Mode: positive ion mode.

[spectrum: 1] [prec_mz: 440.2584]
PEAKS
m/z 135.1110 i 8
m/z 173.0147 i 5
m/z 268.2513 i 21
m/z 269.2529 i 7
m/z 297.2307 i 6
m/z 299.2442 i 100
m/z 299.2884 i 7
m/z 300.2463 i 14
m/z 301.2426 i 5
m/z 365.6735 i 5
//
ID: Fragments with one fitting formula: 135.1110 C5H15N2O2+. No confident formula. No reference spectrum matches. Elutes at 8.4 min.

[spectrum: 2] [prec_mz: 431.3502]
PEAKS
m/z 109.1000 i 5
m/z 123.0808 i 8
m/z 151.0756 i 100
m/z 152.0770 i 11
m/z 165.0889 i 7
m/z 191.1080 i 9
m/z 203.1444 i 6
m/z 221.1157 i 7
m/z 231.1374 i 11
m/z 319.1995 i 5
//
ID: Tentative composition C28H47O3+. This scan alone may not settle the call. Elutes at 10.8 min.
Peak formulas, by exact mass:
231.1374: C15H19O2+
221.1157: C13H17O3+
165.0889: C10H13O2+
151.0756: C9H11O2+
123.0808: C8H11O+
109.1000: C8H13+

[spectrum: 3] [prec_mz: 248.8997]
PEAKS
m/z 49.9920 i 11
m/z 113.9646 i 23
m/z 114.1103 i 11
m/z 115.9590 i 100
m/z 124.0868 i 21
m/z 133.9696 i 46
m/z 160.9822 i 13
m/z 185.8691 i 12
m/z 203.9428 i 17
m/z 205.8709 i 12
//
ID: Reads as inorganic or metal-containing ion. This scan alone may not settle the call. Elutes at 16.6 min.

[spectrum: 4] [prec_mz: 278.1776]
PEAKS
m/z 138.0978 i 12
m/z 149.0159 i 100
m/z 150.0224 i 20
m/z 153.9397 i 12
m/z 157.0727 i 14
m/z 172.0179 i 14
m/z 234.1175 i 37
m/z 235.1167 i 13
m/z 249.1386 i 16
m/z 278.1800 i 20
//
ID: No confident formula. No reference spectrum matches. Elutes at 12.9 min.

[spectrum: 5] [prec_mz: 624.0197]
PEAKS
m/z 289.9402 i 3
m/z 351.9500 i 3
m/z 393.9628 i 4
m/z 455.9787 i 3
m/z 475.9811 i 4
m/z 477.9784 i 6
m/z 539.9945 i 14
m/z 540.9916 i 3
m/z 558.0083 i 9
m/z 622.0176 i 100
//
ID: Reads as inorganic or metal-containing ion. Elutes at 8.1 min.

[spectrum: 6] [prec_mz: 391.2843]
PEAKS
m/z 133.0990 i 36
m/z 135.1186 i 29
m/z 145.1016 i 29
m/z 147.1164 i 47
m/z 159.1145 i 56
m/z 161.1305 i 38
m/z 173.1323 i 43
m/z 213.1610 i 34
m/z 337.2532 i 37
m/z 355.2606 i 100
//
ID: Likely formula C24H38O4 ([M+H]+, ion C24H39O4+). Likely class: Steroids and steroid derivatives. Elutes at 7.5 min.
Peak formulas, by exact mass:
355.2606: C24H35O2+
337.2532: C24H33O+
213.1610: C16H21+
173.1323: C13H17+
161.1305: C12H17+
147.1164: C11H15+
145.1016: C11H13+
Candidates, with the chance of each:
CC(CCC(=O)O)C1CCC2C3CC(=O)C4CC(O)CCC4(C)C3CCC12C as [M+H]+ (0.16)
3beta,7beta-Dihydroxychol-5-en-24-oic Acid, CC(CCC(=O)O)C1CCC2C3C(O)C=C4CC(O)CCC4(C)C3CCC12C as [M+H]+ (0.06)
Muricholic acid, CC(CCC(=O)O)C1CCC2C3C(O)C(O)C4CC(O)CCC4(C)C3CCC12C as [M+H-H2O]+ (0.04)
12alpha-hydroxy-3-oxo-5beta-cholan-24-oate, CC(CCC(=O)O)C1CCC2C3CCC4CC(=O)CCC4(C)C3CC(O)C12C as [M+H]+ (0.04)
not listed (0.70)

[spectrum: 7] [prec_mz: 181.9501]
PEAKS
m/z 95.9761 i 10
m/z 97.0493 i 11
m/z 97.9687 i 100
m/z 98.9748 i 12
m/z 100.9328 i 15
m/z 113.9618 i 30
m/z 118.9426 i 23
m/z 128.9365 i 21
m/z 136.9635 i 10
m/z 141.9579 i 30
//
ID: Reads as inorganic or metal-containing ion. This scan alone may not settle the call. Elutes at 16.9 min.

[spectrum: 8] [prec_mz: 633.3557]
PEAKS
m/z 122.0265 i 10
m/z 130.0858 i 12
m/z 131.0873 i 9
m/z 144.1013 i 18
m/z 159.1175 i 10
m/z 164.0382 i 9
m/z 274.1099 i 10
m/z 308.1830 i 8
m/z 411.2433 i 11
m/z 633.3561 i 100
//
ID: No confident formula. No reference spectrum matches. Elutes at 8.2 min.

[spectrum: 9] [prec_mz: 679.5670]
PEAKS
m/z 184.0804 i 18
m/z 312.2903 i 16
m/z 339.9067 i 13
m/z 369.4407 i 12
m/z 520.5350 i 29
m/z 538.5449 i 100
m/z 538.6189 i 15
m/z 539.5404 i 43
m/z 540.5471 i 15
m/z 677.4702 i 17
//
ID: Neutral losses: C2H8NO4P to 538.5449. No confident formula. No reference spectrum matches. Elutes at 13.4 min.

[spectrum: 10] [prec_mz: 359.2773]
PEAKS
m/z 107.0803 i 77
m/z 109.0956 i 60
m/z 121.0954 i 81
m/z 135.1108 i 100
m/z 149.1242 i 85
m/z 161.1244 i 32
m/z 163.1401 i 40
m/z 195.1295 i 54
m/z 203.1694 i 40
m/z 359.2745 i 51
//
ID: Fragments with one fitting formula: 121.0954 C4H13N2O2+, 107.0803 C3H11N2O2+. No confident formula. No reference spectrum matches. Elutes at 9.9 min.

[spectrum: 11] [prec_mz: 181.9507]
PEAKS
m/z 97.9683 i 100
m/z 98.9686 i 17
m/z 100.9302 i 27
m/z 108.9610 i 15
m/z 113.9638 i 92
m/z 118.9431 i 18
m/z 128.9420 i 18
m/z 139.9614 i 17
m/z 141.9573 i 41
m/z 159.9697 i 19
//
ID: Reads as inorganic or metal-containing ion. Elutes at 16.9 min.

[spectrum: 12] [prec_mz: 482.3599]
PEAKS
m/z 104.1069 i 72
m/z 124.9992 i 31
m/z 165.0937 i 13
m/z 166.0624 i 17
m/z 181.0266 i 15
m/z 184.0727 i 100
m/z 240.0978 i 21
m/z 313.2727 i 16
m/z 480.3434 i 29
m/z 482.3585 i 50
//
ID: Likely the lipid LPC O-16:0 (C24H52NO6P, [M+H]+). Elutes at 9.5 min.
Peak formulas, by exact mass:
482.3585: precursor
313.2727: C19H37O3+
240.0978: C8H19NO5P+
184.0727: C5H15NO4P+
166.0624: C5H13NO3P+
124.9992: C2H6O4P+
104.1069: C5H14NO+

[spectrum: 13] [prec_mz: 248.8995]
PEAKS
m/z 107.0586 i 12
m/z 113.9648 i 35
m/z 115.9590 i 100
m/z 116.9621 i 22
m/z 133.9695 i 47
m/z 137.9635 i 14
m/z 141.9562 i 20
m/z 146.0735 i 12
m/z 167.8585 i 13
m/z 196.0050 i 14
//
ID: Reads as inorganic or metal-containing ion. This scan alone may not settle the call. Elutes at 16.6 min.

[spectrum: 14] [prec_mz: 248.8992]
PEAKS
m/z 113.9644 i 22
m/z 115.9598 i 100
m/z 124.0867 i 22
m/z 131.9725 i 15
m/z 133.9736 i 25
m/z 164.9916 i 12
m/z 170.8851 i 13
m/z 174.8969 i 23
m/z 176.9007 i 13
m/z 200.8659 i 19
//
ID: Reads as inorganic or metal-containing ion. This scan alone may not settle the call. Elutes at 16.6 min.

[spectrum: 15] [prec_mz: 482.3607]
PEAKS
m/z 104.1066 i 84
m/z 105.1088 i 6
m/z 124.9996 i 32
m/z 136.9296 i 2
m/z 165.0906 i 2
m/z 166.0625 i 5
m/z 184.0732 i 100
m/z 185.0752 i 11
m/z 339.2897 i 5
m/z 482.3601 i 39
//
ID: Likely the lipid LPC O-16:0 (C24H52NO6P, [M+H]+). Elutes at 9.4 min.
Peak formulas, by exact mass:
482.3601: precursor
339.2897: C21H39O3+
184.0732: C5H15NO4P+
166.0625: C5H13NO3P+
124.9996: C2H6O4P+
104.1066: C5H14NO+

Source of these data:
Sample origin: Homo sapiens
MS platform: maXis
Preparation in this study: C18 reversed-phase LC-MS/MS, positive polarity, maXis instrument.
Clinical group: inflammatory bowel disease
Method: C18 LC-MS/MS, positive mode, maXis
Material: stool
Data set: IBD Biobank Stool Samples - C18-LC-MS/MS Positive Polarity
Keywords: Human, IBD, Stool
